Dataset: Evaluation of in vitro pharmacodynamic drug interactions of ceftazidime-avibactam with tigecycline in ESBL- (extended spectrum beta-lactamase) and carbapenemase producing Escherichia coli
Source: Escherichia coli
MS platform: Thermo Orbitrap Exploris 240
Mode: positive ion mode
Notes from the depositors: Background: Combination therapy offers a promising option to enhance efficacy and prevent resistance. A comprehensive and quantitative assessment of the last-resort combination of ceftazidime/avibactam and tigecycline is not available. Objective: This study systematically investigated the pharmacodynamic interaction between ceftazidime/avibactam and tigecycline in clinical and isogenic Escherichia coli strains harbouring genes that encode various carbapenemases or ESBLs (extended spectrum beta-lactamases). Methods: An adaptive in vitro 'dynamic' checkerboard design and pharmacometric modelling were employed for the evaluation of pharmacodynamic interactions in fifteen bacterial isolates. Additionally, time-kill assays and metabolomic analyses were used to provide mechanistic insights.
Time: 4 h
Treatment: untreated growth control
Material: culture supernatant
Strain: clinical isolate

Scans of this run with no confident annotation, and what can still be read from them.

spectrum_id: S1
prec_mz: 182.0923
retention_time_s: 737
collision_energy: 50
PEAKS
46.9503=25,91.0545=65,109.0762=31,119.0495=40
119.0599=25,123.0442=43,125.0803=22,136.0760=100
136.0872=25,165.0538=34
C8H12N3O2+; most likely C8H11N3O2 as [M+H]+. No structure assigned. The spectrum may be mixed.

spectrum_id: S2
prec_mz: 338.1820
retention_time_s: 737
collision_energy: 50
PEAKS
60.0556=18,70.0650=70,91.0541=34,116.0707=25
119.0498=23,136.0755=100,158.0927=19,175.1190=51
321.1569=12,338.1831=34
Likely Kyotorphin, N=C(N)NCCCC(NC(=O)C(N)Cc1ccc(O)cc1)C(=O)O or a close isomer (C15H23N5O4, [M+H]+). Class: Carboxylic acids and derivatives. (p = 0.81).
Peak formulas, by exact mass: m/z 338.1831 C15H24N5O4+ (precursor) | m/z 175.1190 C6H15N4O2+ | m/z 158.0927 C6H12N3O2+ | m/z 136.0755 C8H10NO+ | m/z 119.0498 C8H7O+ | m/z 116.0707 C5H10NO2+ | m/z 91.0541 C7H7+ | m/z 70.0650 C4H8N+
Ranked candidates for C15H23N5O4 [M+H]+: Kyotorphin, N=C(N)NCCCC(NC(=O)C(N)Cc1ccc(O)cc1)C(=O)O: 81% | other: 19%

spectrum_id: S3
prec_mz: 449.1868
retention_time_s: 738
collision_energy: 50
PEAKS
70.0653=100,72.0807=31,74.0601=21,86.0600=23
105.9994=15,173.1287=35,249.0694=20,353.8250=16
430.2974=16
C17H29N4O10+; most likely C17H28N4O10 as [M+H]+. No structure assigned. A better scan would help confirm this. (p = 0.93) The spectrum may be mixed.
Peak formulas, by exact mass: m/z 173.1287 C8H17N2O2+ | m/z 86.0600 C4H8NO+ | m/z 74.0601 C3H8NO+ | m/z 72.0807 C4H10N+ | m/z 70.0653 C4H8N+
Ranked candidates for C17H28N4O10 [M+H]+: CC(C)C(NC(=O)C(N)C(C)O)C(=O)NC(CC(=O)O)C(=O)NC(CC(=O)O)C(=O)O (in silico): 8% | CC(C)C(NC(=O)C(N)C(C)O)C(=O)NC(CC(=O)NC(CC(=O)O)C(=O)O)C(=O)O (in silico): 4% | other: 88%

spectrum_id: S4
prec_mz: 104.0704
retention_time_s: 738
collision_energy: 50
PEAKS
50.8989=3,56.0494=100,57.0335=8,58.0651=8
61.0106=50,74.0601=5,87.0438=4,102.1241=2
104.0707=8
C4H10NO2+; most likely C4H9NO2 as [M+H]+. No structure assigned. (p = 0.86).
Peak formulas, by exact mass: m/z 104.0707 C4H10NO2+ (precursor) | m/z 87.0438 C4H7O2+ (loss of NH3) | m/z 74.0601 C3H8NO+ (loss of CH2O) | m/z 58.0651 C3H8N+ (loss of CH2O2) | m/z 57.0335 C3H5O+ (loss of CH5NO) | m/z 56.0494 C3H6N+ (loss of CH4O2)
Ranked candidates for C4H9NO2 [M+H]+: (3-aminooxetan-3-yl)methanol, NC1(CO)COC1: 11% | other: 89%

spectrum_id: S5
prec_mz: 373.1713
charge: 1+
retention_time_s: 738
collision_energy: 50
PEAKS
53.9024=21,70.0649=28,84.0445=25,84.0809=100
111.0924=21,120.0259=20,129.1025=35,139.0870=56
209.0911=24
Best ion formula, uncertain: C15H25N4O7+. (p = 0.80).
Peak formulas, by exact mass: m/z 209.0911 C10H13N2O3+ | m/z 139.0870 C7H11N2O+ | m/z 129.1025 C6H13N2O+ | m/z 111.0924 C6H11N2+ | m/z 84.0809 C5H10N+ | m/z 84.0445 C4H6NO+ | m/z 70.0649 C4H8N+

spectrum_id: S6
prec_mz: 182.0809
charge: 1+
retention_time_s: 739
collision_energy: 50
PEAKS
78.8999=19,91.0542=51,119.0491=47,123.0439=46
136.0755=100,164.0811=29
Likely Tyrosine, NC(Cc1ccc(O)cc1)C(=O)O (C9H11NO3, [M+H]+). (p = 0.90).
Peak formulas, by exact mass: m/z 136.0755 C8H10NO+ tyrosine immonium | m/z 123.0439 C7H7O2+ (loss of C2H5NO) | m/z 119.0491 C8H7O+ (loss of CH5NO2) | m/z 91.0542 C7H7+ benzyl/tropylium
Ranked candidates for C9H11NO3 [M+H]+: Tyrosine, NC(Cc1ccc(O)cc1)C(=O)O: 90% | other: 10%

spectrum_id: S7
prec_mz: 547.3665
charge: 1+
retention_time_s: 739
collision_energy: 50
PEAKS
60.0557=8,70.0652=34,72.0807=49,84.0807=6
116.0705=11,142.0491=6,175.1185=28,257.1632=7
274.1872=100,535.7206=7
Best ion formula, uncertain: C22H47N10O6+. (p = 0.84).
Peak formulas, by exact mass: m/z 274.1872 C11H24N5O3+ | m/z 175.1185 C6H15N4O2+ | m/z 142.0491 C6H8NO3+ | m/z 116.0705 C5H10NO2+ | m/z 84.0807 C5H10N+ | m/z 72.0807 C4H10N+ | m/z 70.0652 C4H8N+

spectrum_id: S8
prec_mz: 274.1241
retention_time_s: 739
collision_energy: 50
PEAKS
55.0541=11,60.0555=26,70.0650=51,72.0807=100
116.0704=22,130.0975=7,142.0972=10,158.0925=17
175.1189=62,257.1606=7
Low-mass fragments fit 116.0704 C5H10NO2+, 72.0807 C4H10N+, 70.0650 C4H8N+, 55.0541 C4H7+. Often a marker: 70.0650 (proline immonium); isomers are possible. The spectrum may be mixed.
